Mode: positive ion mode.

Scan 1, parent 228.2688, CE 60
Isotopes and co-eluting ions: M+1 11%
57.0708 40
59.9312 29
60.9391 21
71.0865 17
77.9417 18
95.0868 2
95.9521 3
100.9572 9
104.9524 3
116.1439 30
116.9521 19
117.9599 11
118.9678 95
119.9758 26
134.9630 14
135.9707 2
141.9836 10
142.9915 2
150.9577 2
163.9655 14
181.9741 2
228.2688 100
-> Tentative composition C15H34N+. Some main peaks are unassigned, so the spectrum may be mixed. RT = 731 s

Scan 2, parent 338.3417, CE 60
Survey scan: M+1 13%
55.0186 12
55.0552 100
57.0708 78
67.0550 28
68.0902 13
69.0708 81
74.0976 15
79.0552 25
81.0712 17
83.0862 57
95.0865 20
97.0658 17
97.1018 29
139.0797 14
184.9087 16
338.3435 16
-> Likely formula C22H43NO ([M+H]+, ion C22H44NO+). (p = 0.80). RT = 731 s.
Peak formulas, by exact mass: 55.0186 = C3H3O+; 55.0552 = C4H7+; 57.0708 = C4H9+; 67.0550 = C5H7+; 69.0708 = C5H9+; 74.0976 = C4H12N+; 79.0552 = C6H7+; 81.0712 = C6H9+; 83.0862 = C6H11+; 95.0865 = C7H11+; 97.0658 = C6H9O+; 97.1018 = C7H13+; 338.3435 = precursor

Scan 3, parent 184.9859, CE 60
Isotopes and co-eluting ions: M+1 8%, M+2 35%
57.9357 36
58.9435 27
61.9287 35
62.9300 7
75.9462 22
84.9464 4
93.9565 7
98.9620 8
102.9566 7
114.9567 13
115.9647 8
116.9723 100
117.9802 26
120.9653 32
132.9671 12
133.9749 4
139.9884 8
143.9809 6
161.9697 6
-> Reads as inorganic or metal-containing ion. (p = 0.80). RT = 733 s

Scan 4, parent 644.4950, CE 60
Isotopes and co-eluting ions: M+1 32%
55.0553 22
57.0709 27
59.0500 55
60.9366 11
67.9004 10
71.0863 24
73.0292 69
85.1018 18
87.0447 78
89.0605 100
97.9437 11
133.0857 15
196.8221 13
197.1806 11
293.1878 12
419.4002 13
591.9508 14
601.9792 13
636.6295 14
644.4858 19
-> Likely formula C32H66O11 ([M+NH4]+, ion C32H70NO11+). (p = 0.74). RT = 733 s.
Candidates for C32H66O11 [M+NH4]+, with the chance of each: CCCCCCCCCCCCOCCOCCOCCOCCOCCOCCOCCOCCOCCOCCO, p=60%; something else, p=40%
Peak formulas, by exact mass: 55.0553 = C4H7+; 57.0709 = C4H9+; 59.0500 = C3H7O+; 71.0863 = C5H11+; 73.0292 = C3H5O2+; 85.1018 = C6H13+; 87.0447 = C4H7O2+; 89.0605 = C4H9O2+; 133.0857 = C6H13O3+

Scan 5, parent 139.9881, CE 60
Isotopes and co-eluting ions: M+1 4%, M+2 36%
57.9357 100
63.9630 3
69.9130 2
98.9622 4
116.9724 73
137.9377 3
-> Reads as inorganic or metal-containing ion. (p = 0.80). RT = 735 s

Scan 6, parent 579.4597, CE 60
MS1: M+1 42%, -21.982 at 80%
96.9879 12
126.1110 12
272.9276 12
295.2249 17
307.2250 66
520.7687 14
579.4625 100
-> Tentative composition C33H64NaO6+. RT = 735 s

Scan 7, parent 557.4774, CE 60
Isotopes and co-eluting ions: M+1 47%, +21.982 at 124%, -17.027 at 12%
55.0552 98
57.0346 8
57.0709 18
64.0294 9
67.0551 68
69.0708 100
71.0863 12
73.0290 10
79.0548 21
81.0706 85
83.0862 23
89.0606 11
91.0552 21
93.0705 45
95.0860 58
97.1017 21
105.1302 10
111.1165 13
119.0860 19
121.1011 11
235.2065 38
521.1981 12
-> Low-mass fragments fit 119.0860 C9H11+, 97.1017 C7H13+, 95.0860 C7H11+, 93.0705 C7H9+, 91.0552 C7H7+, 89.0606 C4H9O2+, 83.0862 C6H11+, 81.0706 C6H9+, 79.0548 C6H7+, 73.0290 C3H5O2+, 71.0863 C5H11+, 69.0708 C5H9+, 67.0551 C5H7+. Commonly read as 91.0552 (benzyl or tropylium), though other structures fit. RT = 735 s

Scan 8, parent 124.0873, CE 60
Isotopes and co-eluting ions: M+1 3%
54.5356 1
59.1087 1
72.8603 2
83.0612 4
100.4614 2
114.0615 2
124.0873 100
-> Composition C6H10N3+; not identified further. This scan alone may not settle the call. RT = 739 s

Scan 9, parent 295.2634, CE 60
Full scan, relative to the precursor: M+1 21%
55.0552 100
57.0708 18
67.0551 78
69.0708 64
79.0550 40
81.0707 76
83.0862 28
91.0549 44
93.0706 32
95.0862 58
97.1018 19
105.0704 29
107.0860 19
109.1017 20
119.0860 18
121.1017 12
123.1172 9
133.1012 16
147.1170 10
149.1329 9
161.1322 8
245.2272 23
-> A weak lead: FA 18:1;O methyl ester, C19H36O3, [M+H-H2O]+. (p = 0.65). RT = 740 s.
Peak formulas, by exact mass: 55.0552 = C4H7+; 57.0708 = C4H9+; 67.0551 = C5H7+; 69.0708 = C5H9+; 79.0550 = C6H7+; 81.0707 = C6H9+; 83.0862 = C6H11+; 91.0549 = C7H7+; 93.0706 = C7H9+; 95.0862 = C7H11+; 97.1018 = C7H13+ loss of C12H22O2; 105.0704 = C8H9+ loss of C11H26O2; 107.0860 = C8H11+ loss of C11H24O2; 109.1017 = C8H13+ loss of C11H22O2; 119.0860 = C9H11+ loss of C10H24O2; 121.1017 = C9H13+ loss of C10H22O2; 123.1172 = C9H15+ loss of C10H20O2; 133.1012 = C10H13+ loss of C9H22O2; 147.1170 = C11H15+ loss of C8H20O2; 149.1329 = C11H17+ loss of C8H18O2; 245.2272 = C18H29+ loss of CH6O2

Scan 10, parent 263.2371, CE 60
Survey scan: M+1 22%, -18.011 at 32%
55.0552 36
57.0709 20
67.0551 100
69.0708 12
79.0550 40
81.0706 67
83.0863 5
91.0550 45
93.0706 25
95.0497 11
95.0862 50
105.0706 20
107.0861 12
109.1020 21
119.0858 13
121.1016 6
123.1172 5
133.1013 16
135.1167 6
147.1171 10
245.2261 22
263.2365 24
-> Composition C18H31O+; not identified further. (p = 1.00). RT = 740 s.
Peak formulas, by exact mass: 55.0552 = C4H7+; 57.0709 = C4H9+; 67.0551 = C5H7+ loss of C13H24O; 69.0708 = C5H9+ loss of C13H22O; 79.0550 = C6H7+ loss of C12H24O; 81.0706 = C6H9+ loss of C12H22O; 83.0863 = C6H11+ loss of C12H20O; 91.0550 = C7H7+ loss of C11H24O; 93.0706 = C7H9+ loss of C11H22O; 95.0497 = C6H7O+ loss of C12H24; 95.0862 = C7H11+ loss of C11H20O; 105.0706 = C8H9+ loss of C10H22O; 107.0861 = C8H11+ loss of C10H20O; 109.1020 = C8H13+ loss of C10H18O; 119.0858 = C9H11+ loss of C9H20O; 121.1016 = C9H13+ loss of C9H18O; 123.1172 = C9H15+ loss of C9H16O; 133.1013 = C10H13+ loss of C8H18O; 135.1167 = C10H15+ loss of C8H16O; 147.1171 = C11H15+ loss of C7H16O; 263.2365 = precursor

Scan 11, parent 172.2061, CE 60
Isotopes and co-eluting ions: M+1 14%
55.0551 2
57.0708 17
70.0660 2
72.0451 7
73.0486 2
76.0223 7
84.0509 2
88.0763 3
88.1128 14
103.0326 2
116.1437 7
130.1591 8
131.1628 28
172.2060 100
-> Likely formula C11H25N ([M+H]+, ion C11H26N+). (p = 0.98). RT = 744 s.
Candidates for C11H25N [M+H]+, with the chance of each: Iproheptine, CC(C)CCCC(C)NC(C)C, p=40%; 3-methyl-N-pentan-2-ylpentan-2-amine, CCCC(C)NC(C)C(C)CC, p=5%; undecan-1-amine, CCCCCCCCCCCN, p=3%; something else, p=52%
Peak formulas, by exact mass: 55.0551 = C4H7+ loss of C7H19N; 57.0708 = C4H9+ loss of C7H17N; 88.1128 = C5H14N+ loss of C6H12; 116.1437 = C7H18N+ loss of C4H8; 130.1591 = C8H20N+ loss of C3H6; 172.2060 = precursor

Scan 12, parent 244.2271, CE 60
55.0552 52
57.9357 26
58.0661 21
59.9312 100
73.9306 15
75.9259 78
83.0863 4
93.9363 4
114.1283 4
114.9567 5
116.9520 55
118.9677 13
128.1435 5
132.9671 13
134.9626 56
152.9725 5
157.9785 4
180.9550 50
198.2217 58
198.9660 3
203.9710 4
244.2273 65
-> Likely formula C14H29NO2 ([M+H]+, ion C14H30NO2+). Some main peaks are unassigned, so the spectrum may be mixed. RT = 744 s

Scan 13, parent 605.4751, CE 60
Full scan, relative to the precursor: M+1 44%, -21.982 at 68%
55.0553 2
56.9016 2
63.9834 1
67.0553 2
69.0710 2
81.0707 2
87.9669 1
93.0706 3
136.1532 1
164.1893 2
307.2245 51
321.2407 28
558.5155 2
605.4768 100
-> Low-mass fragments fit 93.0706 C7H9+. RT = 746 s

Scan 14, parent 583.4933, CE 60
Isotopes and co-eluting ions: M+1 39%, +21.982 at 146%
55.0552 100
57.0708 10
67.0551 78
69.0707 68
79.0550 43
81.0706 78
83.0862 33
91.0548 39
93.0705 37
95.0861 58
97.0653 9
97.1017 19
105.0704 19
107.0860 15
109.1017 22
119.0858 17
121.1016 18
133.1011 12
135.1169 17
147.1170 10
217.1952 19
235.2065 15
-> Low-mass fragments fit 121.1016 C9H13+, 119.0858 C9H11+, 109.1017 C8H13+, 107.0860 C8H11+, 105.0704 C8H9+, 97.1017 C7H13+, 97.0653 C6H9O+, 95.0861 C7H11+, 93.0705 C7H9+, 91.0548 C7H7+, 83.0862 C6H11+, 81.0706 C6H9+, 79.0550 C6H7+, 69.0707 C5H9+, 67.0551 C5H7+. Commonly read as 91.0548 (benzyl or tropylium), though other structures fit. RT = 746 s

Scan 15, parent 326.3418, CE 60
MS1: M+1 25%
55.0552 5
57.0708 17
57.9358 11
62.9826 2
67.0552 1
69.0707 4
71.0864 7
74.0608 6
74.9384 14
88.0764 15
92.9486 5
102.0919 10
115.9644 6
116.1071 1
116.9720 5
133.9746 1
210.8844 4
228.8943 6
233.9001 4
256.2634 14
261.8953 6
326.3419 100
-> Likely amylamine-C16:0, CCCCCCCCCCCCCCCC(=O)NCCCCC or a close isomer (C21H43NO, [M+H]+). RT = 746 s

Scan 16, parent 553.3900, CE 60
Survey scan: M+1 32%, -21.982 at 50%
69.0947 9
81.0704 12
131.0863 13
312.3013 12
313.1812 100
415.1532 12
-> Low-mass fragments fit 131.0863 C10H11+, 81.0704 C6H9+. RT = 748 s

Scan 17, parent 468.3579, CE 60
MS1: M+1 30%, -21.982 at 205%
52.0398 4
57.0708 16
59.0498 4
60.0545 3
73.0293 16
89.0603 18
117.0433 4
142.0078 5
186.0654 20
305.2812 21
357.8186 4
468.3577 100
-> Low-mass fragments fit 89.0603 C4H9O2+, 73.0293 C3H5O2+, 59.0498 C3H7O+. Commonly read as 89.0603 (polyethylene glycol unit), though other structures fit. RT = 748 s

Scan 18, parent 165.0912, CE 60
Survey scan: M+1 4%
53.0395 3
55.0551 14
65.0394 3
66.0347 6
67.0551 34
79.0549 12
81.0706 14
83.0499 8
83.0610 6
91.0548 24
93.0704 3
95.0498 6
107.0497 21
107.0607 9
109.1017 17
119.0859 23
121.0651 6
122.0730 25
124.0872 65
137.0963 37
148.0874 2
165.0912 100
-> Composition C10H13O2+; not identified further. (p = 1.00). RT = 748 s.
Candidates for C10H12O2 [M+H]+, with the chance of each: Duroquinone, CC1=C(C)C(=O)C(C)=C(C)C1=O, p=30%; something else, p=70%
Peak formulas, by exact mass: 53.0395 = C4H5+ loss of C6H8O2; 55.0551 = C4H7+ loss of C6H6O2; 65.0394 = C5H5+ loss of C5H8O2; 67.0551 = C5H7+ loss of C5H6O2; 79.0549 = C6H7+ loss of C4H6O2; 81.0706 = C6H9+ loss of C4H4O2; 83.0499 = C5H7O+ loss of C5H6O; 91.0548 = C7H7+ loss of C3H6O2; 95.0498 = C6H7O+ loss of C4H6O; 107.0497 = C7H7O+ loss of C3H6O; 109.1017 = C8H13+ loss of C2O2; 119.0859 = C9H11+ loss of CH2O2; 121.0651 = C8H9O+ loss of C2H4O; 122.0730 = C8H10O+•; 137.0963 = C9H13O+ loss of CO; 165.0912 = precursor

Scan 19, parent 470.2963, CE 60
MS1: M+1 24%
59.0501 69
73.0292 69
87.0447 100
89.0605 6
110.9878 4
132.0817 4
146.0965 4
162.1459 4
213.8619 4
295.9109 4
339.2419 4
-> Tentative composition C21H44NO10+. (p = 0.57). RT = 752 s.
Peak formulas, by exact mass: 59.0501 = C3H7O+; 73.0292 = C3H5O2+; 87.0447 = C4H7O2+; 89.0605 = C4H9O2+

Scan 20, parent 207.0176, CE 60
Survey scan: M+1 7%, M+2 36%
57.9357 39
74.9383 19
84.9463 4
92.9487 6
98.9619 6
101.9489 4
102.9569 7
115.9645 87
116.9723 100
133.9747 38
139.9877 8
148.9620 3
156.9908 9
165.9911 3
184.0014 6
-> Reads as inorganic or metal-containing ion. (p = 0.80). RT = 754 s

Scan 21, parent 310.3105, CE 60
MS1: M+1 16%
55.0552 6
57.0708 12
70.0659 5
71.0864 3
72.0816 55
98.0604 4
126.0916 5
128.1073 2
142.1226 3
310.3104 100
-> Formula candidates: C20H40NO+ 0.76. Top candidate: [M+H]+ of C20H39NO. Assuming C20H40NO+: fragment formulas: 142.1226 C8H16NO+, 128.1073 C7H14NO+, 126.0916 C7H12NO+, 98.0604 C5H8NO+, 72.0816 C4H10N+, 71.0864 C5H11+, 70.0659 C4H8N+, 57.0708 C4H9+, 55.0552 C4H7+. RT = 755 s

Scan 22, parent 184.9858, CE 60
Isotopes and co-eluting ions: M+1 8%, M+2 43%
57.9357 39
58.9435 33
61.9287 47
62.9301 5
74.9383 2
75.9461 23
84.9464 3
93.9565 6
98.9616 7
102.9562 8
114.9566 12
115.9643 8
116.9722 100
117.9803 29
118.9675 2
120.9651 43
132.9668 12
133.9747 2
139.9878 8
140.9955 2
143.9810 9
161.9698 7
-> Reads as inorganic or metal-containing ion. (p = 0.80). RT = 755 s

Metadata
Sample origin: Rattus norvegicus
Mass spectrometer: Thermo Q Exactive Orbitrap
Preparation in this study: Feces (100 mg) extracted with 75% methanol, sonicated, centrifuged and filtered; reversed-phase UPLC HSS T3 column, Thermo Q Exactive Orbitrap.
Treatment: normal saline (control)
Material: feces
Health: healthy control
This injection: chromatography: Reversed phase; ACQUITY UPLC HSS T3 (100 x 2.1mm, 1.8um); duration: 2 weeks
Study: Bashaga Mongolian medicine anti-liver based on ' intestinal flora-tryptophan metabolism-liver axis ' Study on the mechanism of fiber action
